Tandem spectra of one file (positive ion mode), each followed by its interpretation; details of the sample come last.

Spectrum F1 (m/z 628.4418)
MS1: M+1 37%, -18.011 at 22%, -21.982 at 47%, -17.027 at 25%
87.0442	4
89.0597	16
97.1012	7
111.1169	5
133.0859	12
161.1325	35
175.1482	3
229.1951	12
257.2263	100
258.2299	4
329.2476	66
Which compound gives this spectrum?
Likely formula C34H58O9 ([M+NH4]+, ion C34H62NO9+). Confidence 0.71. Retention 427 s. Energy setting: 30.
Assigned peaks: m/z 97.1012 C7H13+; m/z 111.1169 C8H15+; m/z 161.1325 C12H17+; m/z 229.1951 C17H25+; m/z 257.2263 C19H29+; m/z 329.2476 C22H33O2+

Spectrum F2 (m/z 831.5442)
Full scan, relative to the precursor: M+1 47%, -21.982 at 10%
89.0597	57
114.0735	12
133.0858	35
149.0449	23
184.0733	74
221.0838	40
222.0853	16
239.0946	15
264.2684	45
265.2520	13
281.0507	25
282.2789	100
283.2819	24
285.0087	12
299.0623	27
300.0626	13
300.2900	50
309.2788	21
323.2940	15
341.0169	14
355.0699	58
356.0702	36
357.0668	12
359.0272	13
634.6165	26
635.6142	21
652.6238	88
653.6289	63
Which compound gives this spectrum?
Low-mass fragments fit 149.0449 C5H9O5+, 133.0858 C6H13O3+, 89.0597 C4H9O2+. Often a marker: 133.0858 (polyethylene glycol unit), 89.0597 (polyethylene glycol unit); isomers are possible. No formula scored well. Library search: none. Retention 427 s. Energy setting: 30.

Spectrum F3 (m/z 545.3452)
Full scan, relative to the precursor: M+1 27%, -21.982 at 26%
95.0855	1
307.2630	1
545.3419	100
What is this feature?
[M+Na]+ of C30H50O7; best candidate, uncertain: CC(C)C1=CC2=CCC3C(C)(C(=O)OCCOCCOCCOCCOCCO)CCCC3(C)C2CC1. Another ion of the same compound would help confirm this. Confidence 0.64. Retention 428 s. Energy setting: 30.
Assigned peaks: m/z 95.0855 C7H11+; m/z 307.2630 C20H35O2+; m/z 545.3419 C30H50NaO7+ precursor

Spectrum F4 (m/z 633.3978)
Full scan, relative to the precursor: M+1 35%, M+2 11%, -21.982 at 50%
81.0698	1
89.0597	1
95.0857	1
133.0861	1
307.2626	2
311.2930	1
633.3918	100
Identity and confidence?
Low-mass fragments fit 133.0861 C6H13O3+, 95.0857 C7H11+, 89.0597 C4H9O2+, 81.0698 C6H9+. Often a marker: 133.0861 (polyethylene glycol unit), 89.0597 (polyethylene glycol unit); isomers are possible. No formula scored well. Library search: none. Retention 428 s. Energy setting: 30.

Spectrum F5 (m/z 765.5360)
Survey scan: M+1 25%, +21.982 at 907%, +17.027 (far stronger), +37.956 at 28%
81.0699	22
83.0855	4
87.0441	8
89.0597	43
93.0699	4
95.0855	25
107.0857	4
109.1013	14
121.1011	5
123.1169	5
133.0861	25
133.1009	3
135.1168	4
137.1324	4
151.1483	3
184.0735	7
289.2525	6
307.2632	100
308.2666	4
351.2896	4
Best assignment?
Ion formula probably C40H77O13+. Another ion of the same compound would help confirm this. Confidence 0.62. Retention 428 s. Energy setting: 30.
Assigned peaks: m/z 81.0699 C6H9+; m/z 83.0855 C6H11+; m/z 87.0441 C4H7O2+; m/z 89.0597 C4H9O2+; m/z 93.0699 C7H9+; m/z 95.0855 C7H11+; m/z 107.0857 C8H11+; m/z 109.1013 C8H13+; m/z 121.1011 C9H13+; m/z 123.1169 C9H15+; m/z 133.0861 C6H13O3+; m/z 289.2525 C20H33O+; m/z 307.2632 C20H35O2+

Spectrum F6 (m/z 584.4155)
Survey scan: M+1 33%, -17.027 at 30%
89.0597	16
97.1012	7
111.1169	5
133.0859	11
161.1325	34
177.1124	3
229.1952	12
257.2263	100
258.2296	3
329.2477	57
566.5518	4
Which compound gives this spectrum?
Likely formula C32H54O8 ([M+NH4]+, ion C32H58NO8+). Confidence 0.78. Retention 428 s. Energy setting: 30.
Assigned peaks: m/z 97.1012 C7H13+; m/z 111.1169 C8H15+; m/z 161.1325 C12H17+; m/z 229.1952 C17H25+; m/z 257.2263 C19H29+

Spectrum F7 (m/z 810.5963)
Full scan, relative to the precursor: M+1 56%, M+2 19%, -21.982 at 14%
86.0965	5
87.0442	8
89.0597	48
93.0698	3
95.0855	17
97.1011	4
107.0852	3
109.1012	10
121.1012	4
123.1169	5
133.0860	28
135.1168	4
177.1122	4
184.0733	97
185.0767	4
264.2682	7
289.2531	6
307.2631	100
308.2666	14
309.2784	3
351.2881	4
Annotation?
Low-mass fragments fit 133.0860 C6H13O3+, 123.1169 C9H15+, 109.1012 C8H13+, 95.0855 C7H11+, 89.0597 C4H9O2+, 87.0442 C4H7O2+. Often a marker: 133.0860 (polyethylene glycol unit), 89.0597 (polyethylene glycol unit); isomers are possible. No formula scored well. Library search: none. Retention 428 s. Energy setting: 30.

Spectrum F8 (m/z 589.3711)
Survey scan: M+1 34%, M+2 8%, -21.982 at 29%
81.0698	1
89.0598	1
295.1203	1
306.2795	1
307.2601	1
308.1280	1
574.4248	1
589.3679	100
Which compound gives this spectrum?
Ion formula probably C32H54NaO8+. Another ion of the same compound would help confirm this. Retention 428 s. Energy setting: 30.

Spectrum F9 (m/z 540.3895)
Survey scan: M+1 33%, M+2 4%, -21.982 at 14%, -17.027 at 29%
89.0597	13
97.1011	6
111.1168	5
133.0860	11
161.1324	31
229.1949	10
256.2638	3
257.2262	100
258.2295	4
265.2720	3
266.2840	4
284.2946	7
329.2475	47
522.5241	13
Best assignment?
[M+NH4]+ of C30H50O7; best candidate, uncertain: CC(C)C1=CC2=CCC3C(C)(C(=O)OCCOCCOCCOCCOCCO)CCCC3(C)C2CC1. Confidence 0.70. Retention 428 s. Energy setting: 30.
Assigned peaks: m/z 97.1011 C7H13+; m/z 111.1168 C8H15+; m/z 161.1324 C12H17+; m/z 229.1949 C17H25+; m/z 257.2262 C19H29+; m/z 266.2840 C18H36N+; m/z 284.2946 C18H38NO+
Ranked candidates for C30H50O7 [M+NH4]+: 70% CC(C)C1=CC2=CCC3C(C)(C(=O)OCCOCCOCCOCCOCCO)CCCC3(C)C2CC1; 30% none of these

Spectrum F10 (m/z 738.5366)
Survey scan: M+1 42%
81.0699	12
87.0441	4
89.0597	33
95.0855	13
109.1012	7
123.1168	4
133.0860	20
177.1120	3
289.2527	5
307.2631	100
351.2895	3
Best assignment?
[M+NH4]+ of C38H72O12; a weak lead is CCCCCC=CCC=CCCCCCCCC(=O)OCCOCCOCCOCCOCCOCCOCCOCCOCCOCCO or something close to it. Confidence 0.65. Retention 428 s. Energy setting: 30.
Assigned peaks: m/z 81.0699 C6H9+; m/z 87.0441 C4H7O2+; m/z 89.0597 C4H9O2+; m/z 95.0855 C7H11+; m/z 109.1012 C8H13+; m/z 133.0860 C6H13O3+; m/z 289.2527 C20H33O+; m/z 307.2631 C20H35O2+
Ranked candidates for C38H72O12 [M+NH4]+: 65% CCCCCC=CCC=CCCCCCCCC(=O)OCCOCCOCCOCCOCCOCCOCCOCCOCCOCCO; 35% none of these

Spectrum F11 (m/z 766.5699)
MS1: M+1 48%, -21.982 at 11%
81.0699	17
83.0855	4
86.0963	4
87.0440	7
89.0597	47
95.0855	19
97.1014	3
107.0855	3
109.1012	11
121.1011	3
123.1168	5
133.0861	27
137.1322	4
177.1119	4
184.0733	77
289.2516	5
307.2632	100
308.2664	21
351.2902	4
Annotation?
Low-mass fragments fit 133.0861 C6H13O3+, 123.1168 C9H15+, 109.1012 C8H13+, 95.0855 C7H11+, 89.0597 C4H9O2+, 87.0440 C4H7O2+, 81.0699 C6H9+. Often a marker: 133.0861 (polyethylene glycol unit), 89.0597 (polyethylene glycol unit); isomers are possible. No formula scored well. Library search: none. Retention 429 s. Energy setting: 30.

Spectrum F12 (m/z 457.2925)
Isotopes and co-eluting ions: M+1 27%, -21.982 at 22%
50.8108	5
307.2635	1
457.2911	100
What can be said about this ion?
Ion formula C26H42NaO5+; adduct and structure open. Another ion of the same compound would help confirm this. Retention 429 s. Energy setting: 30.

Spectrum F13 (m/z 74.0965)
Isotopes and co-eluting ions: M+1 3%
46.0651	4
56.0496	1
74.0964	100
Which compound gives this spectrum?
Ion formula C4H12N+; adduct and structure open. Confidence 1.00. Retention 429 s. Energy setting: 30.
Assigned peaks: m/z 46.0651 C2H8N+; m/z 74.0964 C4H12N+ precursor

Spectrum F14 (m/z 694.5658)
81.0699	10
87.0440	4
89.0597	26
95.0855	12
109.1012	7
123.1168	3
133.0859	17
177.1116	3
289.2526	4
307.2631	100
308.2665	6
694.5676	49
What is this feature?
Ion formula probably C40H78NaO7+. What was isolated is the M+1 isotope of that ion. Confidence 0.64. The spectrum may be mixed. Retention 430 s. Energy setting: 30.

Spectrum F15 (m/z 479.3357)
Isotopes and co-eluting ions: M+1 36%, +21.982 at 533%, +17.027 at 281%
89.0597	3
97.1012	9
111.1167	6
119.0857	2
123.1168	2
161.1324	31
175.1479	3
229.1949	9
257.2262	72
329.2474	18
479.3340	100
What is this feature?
Ion formula probably C28H47O6+. Another ion of the same compound would help confirm this. Confidence 0.67. Retention 430 s. Energy setting: 30.
Assigned peaks: m/z 97.1012 C7H13+; m/z 111.1167 C8H15+; m/z 161.1324 C12H17+; m/z 229.1949 C17H25+; m/z 257.2262 C19H29+; m/z 329.2474 C22H33O2+; m/z 479.3340 C28H47O6+ precursor

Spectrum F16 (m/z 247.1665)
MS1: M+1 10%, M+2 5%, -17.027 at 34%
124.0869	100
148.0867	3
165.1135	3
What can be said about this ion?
Ion formula probably C12H19N6+. Confidence 0.74. Retention 430 s. Energy setting: 30.
Assigned peaks: m/z 124.0869 C6H10N3+

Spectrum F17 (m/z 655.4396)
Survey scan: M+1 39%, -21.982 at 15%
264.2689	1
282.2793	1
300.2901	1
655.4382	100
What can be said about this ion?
Ion formula C34H64NaO10+; adduct and structure open. Another ion of the same compound would help confirm this. Retention 430 s. Energy setting: 30.

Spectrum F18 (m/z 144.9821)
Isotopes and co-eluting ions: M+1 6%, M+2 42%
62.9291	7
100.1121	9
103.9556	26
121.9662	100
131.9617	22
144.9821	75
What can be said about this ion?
Reads as inorganic or metal-containing ion. Confidence 0.65. Retention 430 s. Energy setting: 30.

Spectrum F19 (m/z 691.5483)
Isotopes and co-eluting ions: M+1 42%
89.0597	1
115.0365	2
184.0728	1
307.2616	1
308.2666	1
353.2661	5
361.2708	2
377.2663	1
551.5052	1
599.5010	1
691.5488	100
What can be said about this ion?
Likely formula C40H76O7 ([M+Na]+, ion C40H76NaO7+). Another ion of the same compound would help confirm this. Confidence 0.77. Retention 431 s. Energy setting: 30.
Assigned peaks: m/z 115.0365 C3H8NaO3+; m/z 184.0728 C9H12O4+•; m/z 307.2616 C18H36NaO2+; m/z 353.2661 C19H38NaO4+; m/z 361.2708 C21H38NaO3+; m/z 377.2663 C21H38NaO4+; m/z 599.5010 C37H68NaO4+; m/z 691.5488 C40H76NaO7+ precursor

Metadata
Organism: Lacticaseibacillus casei
Instrument: Thermo Orbitrap Exploris 120
Method: positive ion mode, reversed phase
Treatment: hydrogen peroxide oxidative stress
Material: bacterial cells
Dose: 1.5 mM
Genotype: wild type
Time: 2 hours
Medium: MRS
Dataset: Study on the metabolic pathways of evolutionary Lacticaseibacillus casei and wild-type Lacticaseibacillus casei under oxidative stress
